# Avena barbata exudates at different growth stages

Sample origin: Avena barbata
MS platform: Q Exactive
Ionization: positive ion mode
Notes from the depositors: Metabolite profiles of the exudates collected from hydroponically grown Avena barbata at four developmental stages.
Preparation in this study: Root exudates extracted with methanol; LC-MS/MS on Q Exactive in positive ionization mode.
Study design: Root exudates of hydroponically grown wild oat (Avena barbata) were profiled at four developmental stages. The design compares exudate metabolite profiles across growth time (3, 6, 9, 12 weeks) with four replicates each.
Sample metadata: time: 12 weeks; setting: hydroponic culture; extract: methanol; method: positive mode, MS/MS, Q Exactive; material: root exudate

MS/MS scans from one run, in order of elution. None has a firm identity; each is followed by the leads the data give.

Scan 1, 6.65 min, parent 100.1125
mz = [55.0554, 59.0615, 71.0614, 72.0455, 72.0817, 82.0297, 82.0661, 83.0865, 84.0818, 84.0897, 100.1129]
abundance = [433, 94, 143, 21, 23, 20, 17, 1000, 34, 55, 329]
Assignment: Low-mass fragments fit 83.0865 C6H11+.

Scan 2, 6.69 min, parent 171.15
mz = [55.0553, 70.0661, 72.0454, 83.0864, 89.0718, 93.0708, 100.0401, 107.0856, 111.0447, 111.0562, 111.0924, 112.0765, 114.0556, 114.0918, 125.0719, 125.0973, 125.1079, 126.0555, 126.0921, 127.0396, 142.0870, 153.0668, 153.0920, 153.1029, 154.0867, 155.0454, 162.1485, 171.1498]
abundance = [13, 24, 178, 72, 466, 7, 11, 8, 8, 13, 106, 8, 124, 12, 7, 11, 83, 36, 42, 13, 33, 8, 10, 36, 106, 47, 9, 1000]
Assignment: Low-mass fragments fit 126.0921 C7H12NO+, 125.1079 C7H13N2+, 111.0924 C6H11N2+, 89.0718 C3H9N2O+, 83.0864 C6H11+.

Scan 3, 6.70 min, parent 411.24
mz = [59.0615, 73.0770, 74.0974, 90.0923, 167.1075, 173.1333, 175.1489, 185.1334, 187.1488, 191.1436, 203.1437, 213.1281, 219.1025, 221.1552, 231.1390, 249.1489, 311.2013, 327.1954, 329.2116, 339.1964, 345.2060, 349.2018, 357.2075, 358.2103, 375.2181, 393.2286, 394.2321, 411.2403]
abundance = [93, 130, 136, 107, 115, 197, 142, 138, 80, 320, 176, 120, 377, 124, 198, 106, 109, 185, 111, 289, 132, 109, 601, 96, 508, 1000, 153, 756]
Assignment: Low-mass fragments fit 173.1333 C13H17+, 90.0923 C4H12NO+, 74.0974 C4H12N+.
